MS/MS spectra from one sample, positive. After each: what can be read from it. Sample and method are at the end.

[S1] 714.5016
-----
{57.0699, 40%} [C4H9+]
{83.0827, 6%}
{83.1039, 15%}
{95.0841, 9%}
{120.9685, 12%} [C2H2O4P+]
{142.9391, 8%}
{147.0540, 5%}
{156.9555, 11%} [C4NO4P+•]
{164.0077, 100%} [C2H8NNaO4P+]
{174.0147, 6%}
{226.9503, 11%}
{238.9578, 6%}
{275.1625, 5%}
{306.9476, 5%}
{384.2352, 7%}
{392.1361, 7%}
{551.4999, 7%} [C33H68NaO4+]
{552.5083, 6%}
{553.5042, 5%}
{573.4813, 20%}
{574.4649, 7%}
{575.4982, 24%}
{577.5117, 10%}
{671.4572, 36%}
{672.4716, 15%}
{680.3788, 6%}
{712.5688, 5%}
{714.4968, 13%} [C37H74NNaO8P+ (precursor)]
-----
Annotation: Likely formula C37H74NO8P ([M+Na]+, ion C37H74NNaO8P+). This scan alone may not settle the call. Confidence 0.81. RT = 19.5 min

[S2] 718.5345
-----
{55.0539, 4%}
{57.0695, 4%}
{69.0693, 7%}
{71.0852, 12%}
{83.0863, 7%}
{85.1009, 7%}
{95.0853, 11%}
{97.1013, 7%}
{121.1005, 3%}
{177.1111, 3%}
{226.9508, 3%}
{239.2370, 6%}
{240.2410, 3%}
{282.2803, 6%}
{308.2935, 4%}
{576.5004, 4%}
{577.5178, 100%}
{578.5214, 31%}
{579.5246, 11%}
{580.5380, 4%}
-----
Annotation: Low-mass fragments fit 97.1013 C7H13+, 95.0853 C7H11+, 85.1009 C6H13+, 83.0863 C6H11+, 71.0852 C5H11+. RT = 19.5 min

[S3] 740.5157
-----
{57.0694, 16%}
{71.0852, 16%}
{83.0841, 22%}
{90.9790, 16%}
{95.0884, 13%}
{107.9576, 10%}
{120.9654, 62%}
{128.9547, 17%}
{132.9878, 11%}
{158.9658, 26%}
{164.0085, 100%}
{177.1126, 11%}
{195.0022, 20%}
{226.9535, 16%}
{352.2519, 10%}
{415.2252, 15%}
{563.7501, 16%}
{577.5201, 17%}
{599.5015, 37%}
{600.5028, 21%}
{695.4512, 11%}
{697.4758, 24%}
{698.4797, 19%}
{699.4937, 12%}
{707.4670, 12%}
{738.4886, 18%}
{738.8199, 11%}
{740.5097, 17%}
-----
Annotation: Low-mass fragments fit 71.0852 C5H11+, 57.0694 C4H9+. RT = 19.5 min

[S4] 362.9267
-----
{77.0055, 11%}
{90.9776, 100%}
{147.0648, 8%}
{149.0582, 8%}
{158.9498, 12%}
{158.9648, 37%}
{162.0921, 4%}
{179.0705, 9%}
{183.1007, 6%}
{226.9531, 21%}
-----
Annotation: Reads as inorganic or metal-containing ion. Confidence 0.80. RT = 19.5 min

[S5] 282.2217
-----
{57.0693, 2%} [C4H9+]
{65.0395, 1%}
{71.0891, 1%}
{73.0462, 2%}
{80.9479, 1%}
{93.0602, 3%}
{94.0644, 4%} [C6H8N+]
{106.0652, 6%} [C7H8N+]
{107.0688, 2%}
{117.0724, 1%}
{118.0675, 2%}
{119.0730, 1%}
{120.0790, 2%}
{123.0428, 1%}
{132.0818, 3%} [C9H10N+]
{133.0895, 4%} [C9H11N+•]
{134.0972, 36%} [C9H12N+]
{135.1015, 2%}
{139.1465, 2%}
{147.1029, 1%}
{168.0788, 2%}
{169.0906, 3%}
{170.0950, 1%}
{195.1029, 1%}
{210.1316, 1%}
{211.1364, 6%} [C15H17N+•]
{212.1387, 2%}
{282.2220, 100%} [C20H28N+ (precursor)]
-----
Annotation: Likely DBDPA, CC(C)(C)c1ccc(Nc2ccc(C(C)(C)C)cc2)cc1 or a close isomer (C20H27N, [M+H]+). Class: Benzene and substituted derivatives. Confidence 0.75. RT = 19.5 min.
Ranked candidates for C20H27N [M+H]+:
- DBDPA, CC(C)(C)c1ccc(Nc2ccc(C(C)(C)C)cc2)cc1, p=43%
- N-phenyl-4-(2,4,4-trimethylpentan-2-yl)aniline, CC(C)(C)CC(C)(C)c1ccc(Nc2ccccc2)cc1, p=12%
- none of these, p=45%

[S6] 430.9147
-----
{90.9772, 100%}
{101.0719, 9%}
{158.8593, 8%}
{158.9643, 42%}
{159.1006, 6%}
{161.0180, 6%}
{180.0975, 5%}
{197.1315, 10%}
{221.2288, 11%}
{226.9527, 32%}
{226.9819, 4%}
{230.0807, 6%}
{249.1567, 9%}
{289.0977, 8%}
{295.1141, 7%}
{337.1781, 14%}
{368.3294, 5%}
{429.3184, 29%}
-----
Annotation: Reads as inorganic or metal-containing ion. Confidence 0.80. RT = 19.5 min

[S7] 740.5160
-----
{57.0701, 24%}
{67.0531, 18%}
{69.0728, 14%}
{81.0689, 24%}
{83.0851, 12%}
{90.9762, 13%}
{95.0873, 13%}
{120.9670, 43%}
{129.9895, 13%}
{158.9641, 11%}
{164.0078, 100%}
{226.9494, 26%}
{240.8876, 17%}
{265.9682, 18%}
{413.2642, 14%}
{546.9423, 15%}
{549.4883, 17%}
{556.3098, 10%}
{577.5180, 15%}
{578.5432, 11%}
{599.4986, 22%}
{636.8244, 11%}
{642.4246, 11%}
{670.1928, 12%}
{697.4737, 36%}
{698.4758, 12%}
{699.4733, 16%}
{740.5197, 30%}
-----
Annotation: Mass differences fit C2H8NO4P to 599.4986. Low-mass fragments fit 83.0851 C6H11+, 57.0701 C4H9+. RT = 19.5 min

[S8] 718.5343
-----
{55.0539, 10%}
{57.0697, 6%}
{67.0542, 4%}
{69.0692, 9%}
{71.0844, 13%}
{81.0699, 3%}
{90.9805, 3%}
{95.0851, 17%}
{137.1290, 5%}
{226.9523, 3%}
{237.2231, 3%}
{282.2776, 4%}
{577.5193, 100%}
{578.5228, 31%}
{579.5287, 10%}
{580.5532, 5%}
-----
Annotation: Low-mass fragments fit 95.0851 C7H11+, 57.0697 C4H9+, 55.0539 C4H7+. RT = 19.5 min

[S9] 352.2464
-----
{46.9930, 8%}
{61.0101, 22%}
{73.0462, 11%}
{77.0038, 9%}
{79.0220, 6%}
{80.9471, 20%}
{81.0185, 100%} [CH5O4+]
{82.0249, 8%}
{90.9765, 9%}
{94.0259, 37%} [C3H5NNaO+]
{95.0371, 6%}
{101.0413, 7%}
{103.0567, 8%}
{108.0393, 5%}
{113.0783, 7%}
{122.0570, 14%} [C5H9NNaO+]
{123.0655, 6%} [C4H11O4+]
{136.0720, 17%}
{139.0506, 8%}
{150.0753, 7%}
{150.0870, 10%}
{158.9616, 9%}
{165.1116, 19%} [C7H17O4+]
{172.1083, 6%}
{174.1272, 6%} [C12H16N+]
{194.1163, 59%} [C9H17NNaO2+]
{255.2117, 8%}
{295.1574, 9%}
-----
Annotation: Likely formula C18H35NO4 ([M+Na]+, ion C18H35NNaO4+). This scan alone may not settle the call. Confidence 0.71. RT = 19.5 min.
Ranked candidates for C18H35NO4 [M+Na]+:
- CCCCCCCCC1OOC(CCCCCCCC(N)=O)O1 (in silico), p=11%
- none of these, p=89%

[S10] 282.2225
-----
{57.0693, 2%} [C4H9+]
{90.0488, 2%}
{93.0603, 4%}
{94.0658, 11%} [C6H8N+]
{97.1000, 3%}
{101.0802, 2%}
{106.0657, 20%} [C7H8N+]
{107.0691, 2%}
{111.1186, 2%}
{117.0687, 6%}
{118.0651, 3%} [C8H8N+]
{119.0724, 6%} [C8H9N+•]
{133.0896, 6%}
{134.0965, 56%} [C9H12N+]
{135.0999, 2%}
{147.1047, 2%}
{170.0949, 3%}
{210.1277, 4%} [C15H16N+ loss of C5H12]
{211.1346, 5%}
{282.2220, 100%} [C20H28N+ (precursor)]
-----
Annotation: Likely formula C20H27N ([M+H]+, ion C20H28N+). This scan alone may not settle the call. Confidence 0.92. RT = 19.5 min.
Ranked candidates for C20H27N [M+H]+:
- DBDPA, CC(C)(C)c1ccc(Nc2ccc(C(C)(C)C)cc2)cc1, p=19%
- none of these, p=81%

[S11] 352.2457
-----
{61.0101, 27%}
{80.9474, 27%}
{81.0186, 100%} [CH5O4+]
{81.0690, 7%} [C6H9+]
{85.0462, 14%}
{89.0397, 12%}
{89.0578, 10%}
{90.9766, 32%}
{94.0265, 29%} [C3H5NNaO+]
{95.0326, 13%}
{95.0840, 9%}
{101.0412, 6%}
{103.0594, 6%}
{108.0506, 10%}
{113.0799, 9%}
{127.0933, 7%}
{141.1095, 7%}
{150.0912, 8%} [C9H12NO+]
{158.9638, 16%}
{165.1129, 31%} [C7H17O4+]
{174.0603, 8%}
{194.1155, 60%} [C9H17NNaO2+]
{200.1080, 8%}
{210.1113, 6%} [C9H17NNaO3+]
{221.1145, 8%} [C11H18NaO3+]
{230.1474, 6%}
{290.1779, 9%}
{331.1820, 11%}
-----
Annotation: Likely formula C18H35NO4 ([M+Na]+, ion C18H35NNaO4+). This scan alone may not settle the call. Confidence 0.72. RT = 19.5 min.
Ranked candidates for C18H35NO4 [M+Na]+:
- CCCCCCCCC1OOC(CCCCCCCC(N)=O)O1 (in silico), p=14%
- none of these, p=86%

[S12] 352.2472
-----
{59.0311, 14%}
{61.0125, 11%}
{80.9476, 23%}
{81.0185, 100%} [CH5O4+]
{94.0270, 28%} [C3H5NNaO+]
{99.1176, 12%} [C7H15+]
{103.0580, 8%}
{129.0722, 8%}
{136.0762, 10%} [C8H10NO+]
{139.0153, 10%}
{150.0888, 16%} [C7H13NNaO+]
{156.9517, 14%}
{158.9622, 5%}
{164.1082, 8%} [C10H14NO+]
{165.1103, 14%}
{179.1066, 7%} [C11H15O2+]
{181.0838, 7%} [C8H14NaO3+]
{192.1004, 13%} [C9H15NNaO2+]
{194.1150, 80%} [C9H17NNaO2+]
{195.1211, 13%}
{210.1119, 6%}
{224.9441, 9%}
{285.1277, 10%}
{291.1539, 8%}
{295.2806, 18%}
-----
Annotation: Best ion formula, uncertain: C18H35NNaO4+. This scan alone may not settle the call. Confidence 0.71. RT = 19.5 min.
Ranked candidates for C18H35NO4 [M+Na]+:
- CCCCCCCCC1OOC(CCCCCCCC(N)=O)O1 (in silico), p=11%
- none of these, p=89%

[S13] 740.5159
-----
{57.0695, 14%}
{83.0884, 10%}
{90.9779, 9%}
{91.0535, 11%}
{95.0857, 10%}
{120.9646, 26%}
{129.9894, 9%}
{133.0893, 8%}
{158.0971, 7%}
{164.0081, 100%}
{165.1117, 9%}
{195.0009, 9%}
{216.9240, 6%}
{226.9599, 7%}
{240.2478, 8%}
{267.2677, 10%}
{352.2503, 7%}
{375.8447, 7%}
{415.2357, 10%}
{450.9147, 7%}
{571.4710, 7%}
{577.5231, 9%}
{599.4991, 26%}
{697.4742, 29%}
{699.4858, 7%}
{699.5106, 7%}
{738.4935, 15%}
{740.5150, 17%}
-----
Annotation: Mass differences fit C2H8NO4P to 599.4991. Low-mass fragments fit 158.0971 C11H12N+, 95.0857 C7H11+, 57.0695 C4H9+. RT = 19.6 min

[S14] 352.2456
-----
{55.0545, 6%} [C4H7+]
{61.0101, 20%}
{80.9476, 14%}
{81.0186, 100%} [CH5O4+]
{90.9780, 20%}
{94.0266, 14%} [C3H5NNaO+]
{95.0352, 11%}
{99.0633, 15%}
{101.0427, 4%}
{101.0600, 4%}
{103.0562, 4%}
{108.0430, 16%} [C4H7NNaO+]
{111.0079, 4%}
{122.0578, 4%}
{129.1093, 5%}
{136.0743, 10%} [C6H11NNaO+]
{141.1086, 4%}
{150.0897, 10%} [C7H13NNaO+]
{156.9549, 6%}
{158.9637, 4%}
{165.1116, 13%} [C7H17O4+]
{166.1176, 7%}
{192.0995, 6%} [C9H15NNaO2+]
{194.1163, 46%} [C9H17NNaO2+]
{210.1089, 7%}
{216.9253, 7%}
{235.1314, 5%} [C12H20NaO3+]
{295.2829, 4%}
-----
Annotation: Likely formula C18H35NO4 ([M+Na]+, ion C18H35NNaO4+). This scan alone may not settle the call. Confidence 0.71. RT = 19.6 min.
Ranked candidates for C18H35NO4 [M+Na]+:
- CCCCCCCCC1OOC(CCCCCCCC(N)=O)O1 (in silico), p=11%
- none of these, p=89%

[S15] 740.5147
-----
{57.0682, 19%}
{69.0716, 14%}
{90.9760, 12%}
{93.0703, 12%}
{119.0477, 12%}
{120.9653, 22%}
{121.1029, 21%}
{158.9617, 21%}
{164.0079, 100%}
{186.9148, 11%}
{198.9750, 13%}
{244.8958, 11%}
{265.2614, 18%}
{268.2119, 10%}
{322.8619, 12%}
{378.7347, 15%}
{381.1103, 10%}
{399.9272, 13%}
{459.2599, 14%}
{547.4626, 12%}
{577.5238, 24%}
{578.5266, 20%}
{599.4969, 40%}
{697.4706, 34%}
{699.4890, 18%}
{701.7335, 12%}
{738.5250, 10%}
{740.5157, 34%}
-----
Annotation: Mass differences fit C2H8NO4P to 599.4969. Low-mass fragments fit 93.0703 C7H9+. RT = 19.6 min

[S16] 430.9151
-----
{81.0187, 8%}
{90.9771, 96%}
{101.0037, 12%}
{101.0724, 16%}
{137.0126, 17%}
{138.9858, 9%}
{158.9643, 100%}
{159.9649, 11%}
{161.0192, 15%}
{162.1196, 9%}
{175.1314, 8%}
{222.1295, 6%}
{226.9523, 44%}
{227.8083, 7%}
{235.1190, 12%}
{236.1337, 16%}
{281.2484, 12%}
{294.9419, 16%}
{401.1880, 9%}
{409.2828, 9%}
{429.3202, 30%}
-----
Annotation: Reads as inorganic or metal-containing ion. Confidence 0.80. RT = 19.6 min

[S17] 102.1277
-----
{58.0644, 34%} [C3H8N+ loss of C3H8]
{59.0597, 8%}
{60.0433, 5%}
{72.0780, 8%}
{74.0233, 3%}
{74.0962, 21%} [C4H12N+ loss of C2H4]
{102.1279, 100%} [C6H16N+ (precursor)]
-----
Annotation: [M+H]+ of C6H15N; best candidate, uncertain: Triethylamine, CCN(CC)CC. Class: Organonitrogen compounds. This scan alone may not settle the call. Confidence 0.56. RT = 19.6 min.
Ranked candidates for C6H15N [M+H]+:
- Triethylamine, CCN(CC)CC, p=56%
- hexylamine, CCCCCCN, p=3%
- none of these, p=41%

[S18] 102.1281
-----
{58.0646, 11%} [C3H8N+ loss of C3H8]
{59.0598, 38%}
{72.0807, 7%} [C4H10N+ loss of C2H6]
{74.0957, 62%} [C4H12N+ loss of C2H4]
{102.1284, 100%} [C6H16N+ (precursor)]
-----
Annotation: Likely formula C6H15N ([M+H]+, ion C6H16N+). This scan alone may not settle the call. Confidence 0.86. RT = 19.6 min.
Ranked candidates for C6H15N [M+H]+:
- Triethylamine, CCN(CC)CC, p=33%
- hexylamine, CCCCCCN, p=19%
- methanidyl(pentan-2-yl)azanium, [CH2-][NH2+]C(C)CCC, p=8%
- none of these, p=40%

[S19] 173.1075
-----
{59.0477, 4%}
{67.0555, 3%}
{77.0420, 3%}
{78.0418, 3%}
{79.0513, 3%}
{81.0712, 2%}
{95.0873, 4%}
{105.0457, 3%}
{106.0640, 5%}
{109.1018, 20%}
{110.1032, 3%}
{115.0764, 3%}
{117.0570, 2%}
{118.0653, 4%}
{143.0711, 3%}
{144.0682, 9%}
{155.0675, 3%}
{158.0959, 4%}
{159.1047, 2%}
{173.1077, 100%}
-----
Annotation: Best ion formula, uncertain: C11H13N2+. RT = 19.6 min

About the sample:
Sample origin: Pseudomonas aeruginosa
Instrument: timsTOF Pro
Sample metadata: strain: isolate CH4528; extract: methanol; method: reversed-phase C18 LC-MS, ESI positive, timsTOF Pro; time: grown to OD600 about 2; medium: LB medium; material: bacterial cell pellet
Title: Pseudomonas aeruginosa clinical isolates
